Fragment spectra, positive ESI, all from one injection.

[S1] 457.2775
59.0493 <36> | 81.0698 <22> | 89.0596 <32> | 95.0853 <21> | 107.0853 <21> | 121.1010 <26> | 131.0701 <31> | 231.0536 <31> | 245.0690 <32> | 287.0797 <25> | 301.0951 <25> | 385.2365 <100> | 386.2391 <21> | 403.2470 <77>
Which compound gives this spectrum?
Neutral losses: 3 H2O to 403.2470. Small ions: 131.0701 C6H11O3+, 121.1010 C9H13+, 107.0853 C8H11+, 95.0853 C7H11+, 89.0596 C4H9O2+, 81.0698 C6H9+, 59.0493 C3H7O+. Often a marker: 89.0596 (polyethylene glycol unit); isomers are possible. It comes off at 4.6 min.

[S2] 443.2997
59.0493 <59> "C3H7O+" | 81.0698 <64> "C6H9+" | 95.0854 <62> "C7H11+" | 107.0853 <39> "C8H11+" | 109.1011 <39> "C8H13+" | 121.1010 <65> "C9H13+" | 127.0387 <78> "C6H7O3+" | 135.1167 <40> "C10H15+" | 143.1064 <77> "C8H15O2+" | 245.0691 <53> | 263.0797 <36> | 389.2678 <60> "C24H37O4+ (3 H2O lost)" | 407.2787 <100> "C24H39O5+ (2 H2O lost)" | 425.2901 <38> "C24H41O6+ (H2O lost)"
Identity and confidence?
Best ion formula, uncertain: C24H43O7+. It comes off at 4.7 min.

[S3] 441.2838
67.0542 <26> "C5H7+" | 81.0698 <39> "C6H9+" | 93.0697 <28> "C7H9+" | 95.0854 <46> "C7H11+" | 107.0854 <28> "C8H11+" | 109.1012 <23> "C8H13+" | 121.1010 <58> "C9H13+" | 127.0387 <58> "C6H7O3+" | 135.1166 <41> "C10H15+" | 139.0388 <24> "C7H7O3+" | 261.2209 <38> "C18H29O+" | 352.1300 <50> | 387.2526 <40> "C24H35O4+ (3 H2O lost)" | 405.2632 <100> "C24H37O5+ (2 H2O lost)"
Annotation?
Best ion formula, uncertain: C24H41O7+. It comes off at 4.9 min.

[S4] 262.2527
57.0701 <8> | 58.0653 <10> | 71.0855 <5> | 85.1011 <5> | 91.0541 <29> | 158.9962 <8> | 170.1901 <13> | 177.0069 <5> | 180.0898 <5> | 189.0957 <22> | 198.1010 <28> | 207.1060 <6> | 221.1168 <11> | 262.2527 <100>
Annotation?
Ion C18H32N+, likely [M+H]+ of C18H31N; structure open. It comes off at 5.1 min.

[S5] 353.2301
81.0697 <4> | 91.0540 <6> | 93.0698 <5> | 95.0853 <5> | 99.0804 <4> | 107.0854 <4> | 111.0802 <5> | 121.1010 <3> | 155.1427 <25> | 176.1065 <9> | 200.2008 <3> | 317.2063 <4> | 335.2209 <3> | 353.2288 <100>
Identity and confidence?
Small ions: 155.1427 C10H19O+, 121.1010 C9H13+, 111.0802 C7H11O+, 107.0854 C8H11+, 99.0804 C6H11O+, 95.0853 C7H11+, 93.0698 C7H9+, 91.0540 C7H7+, 81.0697 C6H9+. Often a marker: 91.0540 (benzyl or tropylium); isomers are possible. It comes off at 5.3 min.

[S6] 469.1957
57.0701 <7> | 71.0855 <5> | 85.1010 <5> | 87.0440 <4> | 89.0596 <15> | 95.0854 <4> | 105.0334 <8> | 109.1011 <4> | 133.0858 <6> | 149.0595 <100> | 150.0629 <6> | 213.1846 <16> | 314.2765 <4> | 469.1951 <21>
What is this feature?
Formula candidates: C25H29N2O7+ 0.45. Small ions: 133.0858 C6H13O3+, 89.0596 C4H9O2+, 71.0855 C5H11+, 57.0701 C4H9+. Often a marker: 89.0596 (polyethylene glycol unit); isomers are possible. It comes off at 6.6 min.

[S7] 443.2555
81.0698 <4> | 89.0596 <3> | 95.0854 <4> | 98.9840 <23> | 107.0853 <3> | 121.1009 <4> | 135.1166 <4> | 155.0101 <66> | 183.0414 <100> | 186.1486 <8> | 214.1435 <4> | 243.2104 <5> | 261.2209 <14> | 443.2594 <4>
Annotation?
Formula candidates: C23H40O6P+ 0.61. If right, neutral C23H39O6P, [M+H]+. Under C23H40O6P+: peaks explained: 261.2209 C18H29O+, 243.2104 C18H27+, 183.0414 C5H12O5P+, 155.0101 C3H8O5P+, 121.1009 C9H13+, 98.9840 H4O4P+, 81.0698 C6H9+. It comes off at 6.7 min.

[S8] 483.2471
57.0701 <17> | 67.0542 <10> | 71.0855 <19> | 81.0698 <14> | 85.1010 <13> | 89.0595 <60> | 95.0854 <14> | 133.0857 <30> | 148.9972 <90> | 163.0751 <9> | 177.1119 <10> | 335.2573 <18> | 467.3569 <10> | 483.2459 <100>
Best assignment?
Formula candidates: C23H41NaO7P+ 0.37. Small ions: 133.0857 C6H13O3+, 95.0854 C7H11+, 89.0595 C4H9O2+, 85.1010 C6H13+, 81.0698 C6H9+, 71.0855 C5H11+, 67.0542 C5H7+, 57.0701 C4H9+. Often a marker: 133.0857 (polyethylene glycol unit), 89.0595 (polyethylene glycol unit); isomers are possible. It comes off at 6.7 min.

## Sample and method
Source given for the study: built environment
MS platform: Q Exactive
Method: C18 positive ESI Q Exactive Plus
Surface location: floor_by_exit
Material: linoleum surface swab
Setting: research building
Extract: 50% ethanol
Title: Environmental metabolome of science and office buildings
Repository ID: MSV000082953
